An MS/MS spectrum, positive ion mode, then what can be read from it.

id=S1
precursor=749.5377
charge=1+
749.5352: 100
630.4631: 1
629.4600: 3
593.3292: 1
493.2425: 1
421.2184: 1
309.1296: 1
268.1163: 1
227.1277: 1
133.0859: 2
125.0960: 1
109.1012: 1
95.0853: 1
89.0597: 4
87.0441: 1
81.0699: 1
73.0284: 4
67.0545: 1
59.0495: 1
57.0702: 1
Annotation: Best ion formula, uncertain: C38H78NaO12+. Another ion of the same compound would help confirm this. Confidence 0.58. Retention time: 8.7 min.
Fragment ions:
  m/z 57.0702 C4H9+
  m/z 59.0495 C3H7O+
  m/z 67.0545 C5H7+
  m/z 73.0284 C3H5O2+
  m/z 81.0699 C6H9+
  m/z 87.0441 C4H7O2+
  m/z 89.0597 C4H9O2+
  m/z 95.0853 C7H11+
  m/z 109.1012 C8H13+
  m/z 125.0960 C8H13O+
  m/z 133.0859 C6H13O3+
  m/z 227.1277 C12H19O4+
  m/z 749.5352 C38H78NaO12+ (precursor)

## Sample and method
Source given for the study: built environment
Instrument: Q Exactive
Sample metadata: method: C18 positive ESI Q Exactive Plus; material: metal surface swab; setting: research building; extract: 50% ethanol; surface location: door_handle_lab
Study: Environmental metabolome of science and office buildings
